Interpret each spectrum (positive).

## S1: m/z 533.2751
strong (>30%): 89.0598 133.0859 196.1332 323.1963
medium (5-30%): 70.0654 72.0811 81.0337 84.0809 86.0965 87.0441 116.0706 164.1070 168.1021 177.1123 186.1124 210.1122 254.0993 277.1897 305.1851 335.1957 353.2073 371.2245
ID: Small ions: 164.1070 C10H14NO+, 116.0706 C5H10NO2+, 89.0598 C4H9O2+, 87.0441 C4H7O2+, 86.0965 C5H12N+, 84.0809 C5H10N+, 81.0337 C5H5O+, 72.0811 C4H10N+, 70.0654 C4H8N+. Elutes at 136 s.

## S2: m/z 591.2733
strong (>30%): 305.0836 591.2752 [precursor]
medium (5-30%): 70.0654 [C4H8N+] 84.0810 [C5H10N+] 86.0965 [C5H12N+] 116.0707 [C5H10NO2+] 129.1022 [C6H13N2O+] 153.1024 [C8H13N2O+] 181.0974 [C9H13N2O2+] 187.1076 [C8H15N2O3+] 203.0527 [C6H12NaO6+] 230.1387 [C11H20NO4+] 245.0627 [C8H14NaO7+] 309.1783 [C14H26N2NaO4+] 314.1200 [C12H21NNaO7+] 329.0828 430.1643 432.1841 [C17H31NNaO10+]
weak (<5%): 217.1188 [C9H17N2O4+] 306.0875 312.1691 363.1142 [C11H23O13+]
ID: Ion formula probably C24H44N2NaO13+. Elutes at 137 s.

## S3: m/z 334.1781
strong (>30%): 70.0654 [C4H8N+] 86.0965 [C5H12N+] 116.0706 [C5H10NO2+] 150.0584 [C5H12NO2S+] 157.1337 [C8H17N2O+]
medium (5-30%): 72.0811 [C4H10N+] 84.0809 [C5H10N+] 104.0528 [C4H10NS+] 120.0807 [C8H10N+] 127.0866 [C6H11N2O+] 128.1069 [C7H14NO+] 129.1021 [C6H13N2O+] 133.0317 [C5H9O2S+] 136.0758 [C8H10NO+] 158.1176 [C8H16NO2+] 174.1125 [C8H16NO3+] 175.0884 176.0739 [C7H14NO2S+] 185.1285 [C9H17N2O2+] 204.1022 [C12H14NO2+] 221.0936 229.1546 [C11H21N2O3+]
ID: C14H28N3O4S+; most likely C14H27N3O4S as [M+H]+. No structure assigned. Elutes at 137 s.
Candidates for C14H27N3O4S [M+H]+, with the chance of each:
  0.19 Leu-Ala-Met, CSCCC(NC(=O)C(C)NC(=O)C(N)CC(C)C)C(=O)O
  0.12 Ile-Ala-Met, CCC(C)C(N)C(=O)NC(C)C(=O)NC(CCSC)C(=O)O
  0.05 Ile-Met-Ala, CCC(C)C(N)C(=O)NC(CCSC)C(=O)NC(C)C(=O)O
  0.05 Ala-Ile-Met, CCC(C)C(NC(=O)C(C)N)C(=O)NC(CCSC)C(=O)O
  0.05 Ala-Leu-Met, CSCCC(NC(=O)C(CC(C)C)NC(=O)C(C)N)C(=O)O
  0.54 other

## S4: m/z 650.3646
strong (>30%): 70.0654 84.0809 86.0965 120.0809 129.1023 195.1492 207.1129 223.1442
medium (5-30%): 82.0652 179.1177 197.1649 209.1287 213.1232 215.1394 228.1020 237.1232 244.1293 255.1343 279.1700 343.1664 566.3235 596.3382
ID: Small ions: 129.1023 C6H13N2O+, 120.0809 C8H10N+, 86.0965 C5H12N+, 84.0809 C5H10N+, 82.0652 C5H8N+, 70.0654 C4H8N+. Candidate ion formulas, none certain: C33H52N3O10+, score 0.17. Elutes at 143 s.

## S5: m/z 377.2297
strong (>30%): 86.0965 [C5H12N+] 116.0706 [C5H10NO2+] 200.1281 [C10H18NO3+] 218.1389 [C10H20NO4+] 323.1964 [C17H27N2O4+ (loss of 3 H2O)] 377.2290 [precursor]
medium (5-30%): 70.0654 [C4H8N+] 88.0393 [C3H6NO2+] 120.0807 [C8H10N+] 136.0757 [C8H10NO+] 139.1230 [C8H15N2+] 144.1020 [C7H14NO2+] 152.1071 [C9H14NO+] 164.1071 [C10H14NO+] 167.1178 [C9H15N2O+] 182.1176 [C10H16NO2+] 205.0909 245.1861 [C12H25N2O3+] 265.1184 295.2010 [C16H27N2O3+ (loss of CH6O4)] 311.1960 [C16H27N2O4+ (loss of CH6O3)] 313.2114 [C16H29N2O4+ (loss of CH2O2 + H2O)]
ID: Ion formula probably C17H33N2O7+. Elutes at 144 s.

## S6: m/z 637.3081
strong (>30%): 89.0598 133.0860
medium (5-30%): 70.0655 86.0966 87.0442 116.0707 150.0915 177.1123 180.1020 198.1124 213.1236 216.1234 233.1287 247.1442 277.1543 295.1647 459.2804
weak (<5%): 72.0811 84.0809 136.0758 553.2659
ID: Small ions: 150.0915 C9H12NO+, 116.0707 C5H10NO2+, 89.0598 C4H9O2+, 87.0442 C4H7O2+, 86.0966 C5H12N+, 70.0655 C4H8N+. Elutes at 152 s.

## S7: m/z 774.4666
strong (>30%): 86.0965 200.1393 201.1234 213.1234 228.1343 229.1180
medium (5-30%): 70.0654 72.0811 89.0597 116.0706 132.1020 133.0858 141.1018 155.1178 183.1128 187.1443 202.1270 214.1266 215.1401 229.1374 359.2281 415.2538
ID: Small ions: 155.1178 C8H15N2O+, 132.1020 C6H14NO2+, 116.0706 C5H10NO2+, 89.0597 C4H9O2+, 86.0965 C5H12N+, 72.0811 C4H10N+, 70.0654 C4H8N+. Elutes at 158 s.

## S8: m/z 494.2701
strong (>30%): 86.0965 [C5H12N+] 128.1070 [C7H14NO+] 241.1910 [C13H25N2O2+]
medium (5-30%): 70.0654 [C4H8N+] 72.0811 [C4H10N+] 84.0809 [C5H10N+] 87.0442 [C4H7O2+] 89.0598 [C4H9O2+] 116.0706 [C5H10NO2+] 120.0807 [C8H10N+] 199.1805 [C11H23N2O+] 201.1234 [C9H17N2O3+] 212.1282 [C11H18NO3+] 215.1389 [C10H19N2O3+] 219.1335 [C9H19N2O4+] 227.1754 [C12H23N2O2+] 230.1386 [C11H20NO4+] 269.1855 [C14H25N2O3+] 314.1494 325.2119 [C17H29N2O4+] 374.2284 [C17H32N3O6+] 411.2014
ID: Ion formula probably C21H40N3O10+. Elutes at 159 s.

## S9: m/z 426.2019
strong (>30%): 70.0654 [C4H8N+] 116.0705 [C5H10NO2+] 120.0807 [C8H10N+] 136.0756 [C8H10NO+] 283.1435 [C17H19N2O2+]
medium (5-30%): 72.0810 [C4H10N+] 86.0964 [C5H12N+] 132.0807 [C9H10N+] 178.0861 [C10H12NO2+] 179.0897 194.0809 [C10H12NO3+] 195.1124 [C10H15N2O2+] 213.1231 [C10H17N2O3+] 215.1390 [C10H19N2O3+] 262.1068 [C14H16NO4+] 277.1542 [C15H21N2O3+] 280.1172 [C14H18NO5+] 311.1379 [C18H19N2O3+]
weak (<5%): 84.0808 [C5H10N+] 128.1068 [C7H14NO+] 139.1229 [C8H15N2+] 167.1177 [C9H15N2O+]
ID: Likely Phe-Tyr-Pro, NC(Cc1ccccc1)C(=O)NC(Cc1ccc(O)cc1)C(=O)N1CCCC1C(=O)O or a close isomer (C23H27N3O5, [M+H]+). Class: Carboxylic acids and derivatives. Elutes at 162 s.
Candidates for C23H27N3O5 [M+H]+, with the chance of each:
  0.74 Phe-Tyr-Pro, NC(Cc1ccccc1)C(=O)NC(Cc1ccc(O)cc1)C(=O)N1CCCC1C(=O)O
  0.26 other

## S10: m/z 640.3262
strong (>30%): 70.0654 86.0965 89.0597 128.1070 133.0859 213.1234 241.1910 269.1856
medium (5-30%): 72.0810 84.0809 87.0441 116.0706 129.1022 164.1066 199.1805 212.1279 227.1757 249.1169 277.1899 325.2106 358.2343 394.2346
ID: Small ions: 129.1022 C6H13N2O+, 128.1070 C7H14NO+, 116.0706 C5H10NO2+, 89.0597 C4H9O2+, 87.0441 C4H7O2+, 86.0965 C5H12N+, 84.0809 C5H10N+, 72.0810 C4H10N+, 70.0654 C4H8N+. Candidate ion formulas, none certain: C31H50N3O9S+, score 0.14. Elutes at 164 s.

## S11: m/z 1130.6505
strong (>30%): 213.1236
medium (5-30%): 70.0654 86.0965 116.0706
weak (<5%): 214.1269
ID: Small ions: 116.0706 C5H10NO2+, 86.0965 C5H12N+, 70.0654 C4H8N+. Elutes at 166 s.

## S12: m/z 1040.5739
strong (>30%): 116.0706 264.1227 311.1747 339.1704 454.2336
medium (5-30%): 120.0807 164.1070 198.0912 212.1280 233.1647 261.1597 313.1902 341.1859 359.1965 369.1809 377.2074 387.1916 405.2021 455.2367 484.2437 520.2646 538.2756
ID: Small ions: 164.1070 C10H14NO+, 120.0807 C8H10N+, 116.0706 C5H10NO2+. Elutes at 172 s.

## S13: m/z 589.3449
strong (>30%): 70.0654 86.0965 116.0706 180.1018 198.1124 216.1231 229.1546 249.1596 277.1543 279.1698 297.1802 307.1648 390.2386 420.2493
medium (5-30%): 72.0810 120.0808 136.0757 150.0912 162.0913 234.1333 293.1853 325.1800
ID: Small ions: 150.0912 C9H12NO+, 136.0757 C8H10NO+, 120.0808 C8H10N+, 116.0706 C5H10NO2+, 86.0965 C5H12N+, 72.0810 C4H10N+, 70.0654 C4H8N+. Elutes at 174 s.

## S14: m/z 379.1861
strong (>30%): 186.1124 [C9H16NO3+]
medium (5-30%): 70.0654 [C4H8N+] 72.0810 [C4H10N+] 84.0809 [C5H10N+] 86.0965 [C5H12N+] 116.0705 [C5H10NO2+] 120.0807 [C8H10N+] 187.1439 [C9H19N2O2+] 379.1860 [precursor]
weak (<5%): 128.0705 [C6H10NO2+] 144.0806 [C10H10N+] 187.1174 221.1286 [C12H17N2O2+]
ID: Ion formula probably C19H27N2O6+. Class: Carboxylic acids and derivatives. Elutes at 181 s.
Candidates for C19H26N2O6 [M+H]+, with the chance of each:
  0.21 CCC(C)C(=O)NC(CCC(=O)O)C(=O)NC(Cc1ccccc1)C(=O)O
  0.03 CC(C)CC(NC(=O)C(=O)C(C)O)C(=O)NC(Cc1ccccc1)C(=O)O (in silico)
  0.76 other

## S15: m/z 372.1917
strong (>30%): 86.0965 [C5H12N+] 89.0597 133.0858 161.1073 [C10H13N2+] 348.1606 348.6622 354.1811 [C20H24N3O3+ (loss of H2O)] 372.1914 [precursor]
medium (5-30%): 70.0654 [C4H8N+] 72.0810 [C4H10N+] 84.0808 [C5H10N+] 112.1119 [C7H14N+] 116.0705 [C5H10NO2+] 129.1021 [C6H13N2O+] 163.0277 179.1177 [C10H15N2O+] 207.0539 213.1233 [C10H17N2O3+] 233.0695 251.0797 277.0953 326.1467
ID: C20H26N3O4+; most likely C20H25N3O4 as [M+H]+. No structure assigned. Elutes at 186 s.

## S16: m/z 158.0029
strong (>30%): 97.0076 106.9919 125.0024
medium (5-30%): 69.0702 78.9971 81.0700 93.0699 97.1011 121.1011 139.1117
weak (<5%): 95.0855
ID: Unknown. Elutes at 197 s.

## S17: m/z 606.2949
strong (>30%): 70.0654 [C4H8N+] 166.0863 [C9H12NO2+] 213.1234 [C10H17N2O3+] 247.1109
medium (5-30%): 72.0810 [C4H10N+] 86.0965 [C5H12N+] 87.0441 [C4H7O2+] 89.0597 116.0706 [C5H10NO2+] 120.0807 [C8H10N+] 133.0858 217.1335 [C13H17N2O+] 230.0844 [C10H16NO3S+] 245.1282 [C14H17N2O2+] 360.1920 377.1841 [C15H29N4O5S+] 394.1799
weak (<5%): 214.1271 215.1387 [C10H19N2O3+]
ID: C29H44N5O7S+; most likely C29H43N5O7S as [M+H]+. No structure assigned. Class: Polypeptides. Elutes at 199 s.

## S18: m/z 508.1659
strong (>30%): 86.0965 [C5H12N+] 126.0219 [C2H8NO3S+] 165.0910 [C10H13O2+] 245.0475 [C10H13O5S+]
medium (5-30%): 69.0702 [C5H9+] 70.0654 [C4H8N+] 72.0810 [C4H10N+] 84.0809 [C5H10N+] 89.0597 [C4H9O2+] 116.0706 [C5H10NO2+] 120.0807 [C8H10N+] 123.1168 [C9H15+] 128.1068 [C7H14NO+] 136.0757 [C8H10NO+] 139.1116 [C9H15O+] 149.0961 [C10H13O+] 229.1544 264.1257 [C11H22NO4S+] 276.1257 [C12H22NO4S+] 285.0784 [C13H17O5S+] 285.1844 [C19H25O2+] 450.1662
ID: C21H34NO9S2+; most likely C21H33NO9S2 as [M+H]+. No structure assigned. Elutes at 200 s.
Candidates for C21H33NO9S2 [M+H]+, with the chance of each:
  0.17 Cc1c(C)c2c(c(C)c1OS(=O)(=O)O)CCC(C)(CCCC(C)C(=O)NCCS(=O)(=O)O)O2 (in silico)
  0.03 CC(=CCc1c(C)c(OS(=O)(=O)O)c(C)c(C)c1O)CCCC(C)C(=O)NCCS(=O)(=O)O (in silico)
  0.80 other

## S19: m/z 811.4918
strong (>30%): 89.0597 [C4H9O2+] 133.0859
medium (5-30%): 67.0545 [C5H7+] 79.0543 [C6H7+] 81.0336 [C5H5O+] 81.0700 [C6H9+] 83.0492 [C5H7O+] 87.0441 [C4H7O2+] 91.0542 [C7H7+] 93.0699 [C7H9+] 95.0491 [C6H7O+] 95.0854 [C7H11+] 97.0647 [C6H9O+] 103.0389 [C4H7O3+] 105.0699 [C8H9+] 107.0491 [C7H7O+] 123.0803 [C8H11O+] 131.0703 [C6H11O3+] 131.0854 [C10H11+] 177.1122 [C8H17O4+] 447.3463
weak (<5%): 119.0854 [C9H11+]
ID: Ion formula probably C36H75O19+. Class: Organooxygen compounds. This scan alone may not settle the call. Elutes at 204 s.
Candidates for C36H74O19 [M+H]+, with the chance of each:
  0.28 OCCOCCOCCOCCOCCOCCOCCOCCOCCOCCOCCOCCOCCOCCOCCOCCOCCOCCO
  0.72 other

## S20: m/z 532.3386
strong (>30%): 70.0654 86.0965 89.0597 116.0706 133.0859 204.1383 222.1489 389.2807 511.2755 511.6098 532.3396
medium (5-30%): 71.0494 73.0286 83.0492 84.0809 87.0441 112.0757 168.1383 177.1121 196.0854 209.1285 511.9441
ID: Small ions: 168.1383 C10H18NO+, 116.0706 C5H10NO2+, 112.0757 C6H10NO+, 89.0597 C4H9O2+, 87.0441 C4H7O2+, 86.0965 C5H12N+, 84.0809 C5H10N+, 83.0492 C5H7O+, 73.0286 C3H5O2+, 71.0494 C4H7O+, 70.0654 C4H8N+. Candidate ion formulas, none certain: C27H51NO7P+, score 0.32. Elutes at 236 s.

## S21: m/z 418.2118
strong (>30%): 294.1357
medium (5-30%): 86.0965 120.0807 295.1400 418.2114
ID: Candidate ion formulas, none certain: C25H28N3O3+, score 0.78. The first would be C25H27N3O3 as [M+H]+. Under C25H28N3O3+: fragments: 120.0807 C8H10N+, 86.0965 C5H12N+. Elutes at 236 s.

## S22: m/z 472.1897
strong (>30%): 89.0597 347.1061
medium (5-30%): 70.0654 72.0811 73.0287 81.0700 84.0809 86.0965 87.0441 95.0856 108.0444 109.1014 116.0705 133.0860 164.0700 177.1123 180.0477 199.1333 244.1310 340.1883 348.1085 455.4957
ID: Small ions: 116.0705 C5H10NO2+, 109.1014 C8H13+, 108.0444 C6H6NO+, 95.0856 C7H11+, 89.0597 C4H9O2+, 87.0441 C4H7O2+, 86.0965 C5H12N+, 84.0809 C5H10N+, 81.0700 C6H9+, 73.0287 C3H5O2+, 72.0811 C4H10N+, 70.0654 C4H8N+. Candidate ion formulas, none certain: C24H30N3O5S+, score 0.43. Elutes at 245 s.

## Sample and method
Organism: Homo sapiens
Mass spectrometer: Q Exactive
Study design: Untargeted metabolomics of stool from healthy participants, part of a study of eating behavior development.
Material: stool
Clinical group: healthy
Method: C18 RP-UHPLC, Q Exactive, positive mode
Extract: ethanol-water (9:1)
Study: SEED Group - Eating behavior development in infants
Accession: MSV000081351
